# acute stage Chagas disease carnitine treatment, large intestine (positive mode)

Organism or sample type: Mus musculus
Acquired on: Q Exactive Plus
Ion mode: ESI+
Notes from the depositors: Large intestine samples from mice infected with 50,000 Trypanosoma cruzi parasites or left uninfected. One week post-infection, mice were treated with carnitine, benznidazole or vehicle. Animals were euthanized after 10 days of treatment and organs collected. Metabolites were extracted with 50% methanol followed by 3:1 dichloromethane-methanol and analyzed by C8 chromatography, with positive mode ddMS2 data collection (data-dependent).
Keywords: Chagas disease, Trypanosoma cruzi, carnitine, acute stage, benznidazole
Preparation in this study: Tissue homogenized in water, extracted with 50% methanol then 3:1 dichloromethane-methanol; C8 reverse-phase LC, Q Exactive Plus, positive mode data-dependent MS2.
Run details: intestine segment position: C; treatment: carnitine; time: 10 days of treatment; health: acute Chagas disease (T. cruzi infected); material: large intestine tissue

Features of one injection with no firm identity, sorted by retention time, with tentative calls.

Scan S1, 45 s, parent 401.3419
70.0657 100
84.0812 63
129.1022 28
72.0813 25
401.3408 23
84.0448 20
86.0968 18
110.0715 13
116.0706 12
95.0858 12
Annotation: Fragments with one fitting formula: 116.0706 C5H10NO2+, 110.0715 C5H8N3+, 95.0858 C7H11+, 86.0968 C5H12N+, 84.0812 C5H10N+, 84.0448 C4H6NO+, 72.0813 C4H10N+, 70.0657 C4H8N+. Often a marker: 86.0968 (leucine or isoleucine immonium), 84.0812 (lysine or pipecolate immonium), 84.0448 (glutamate or glutamine fragment); isomers are possible. Formula: undetermined. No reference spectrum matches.

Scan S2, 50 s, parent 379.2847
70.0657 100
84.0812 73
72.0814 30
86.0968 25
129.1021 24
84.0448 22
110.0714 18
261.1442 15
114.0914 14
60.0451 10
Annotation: Fragments with one fitting formula: 110.0714 C5H8N3+, 86.0968 C5H12N+, 84.0812 C5H10N+, 84.0448 C4H6NO+, 72.0814 C4H10N+, 70.0657 C4H8N+, 60.0451 C2H6NO+. Often a marker: 110.0714 (histidine immonium), 86.0968 (leucine or isoleucine immonium), 84.0812 (lysine or pipecolate immonium); isomers are possible. Formula: undetermined. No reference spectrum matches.

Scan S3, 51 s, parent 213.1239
70.0657 100 C4H8N+
84.0812 100 C5H10N+
72.0813 94 C4H10N+
86.0968 53 C5H12N+
84.0448 34 C4H6NO+
129.1022 33 C6H13N2O+ (C4H4O2 lost)
74.0065 26
116.0707 22 C5H10NO2+ (C5H7NO lost)
55.0549 19 C4H7+
56.0502 18 C3H6N+
Annotation: Ion formula probably C10H17N2O3+. Confidence 0.89.
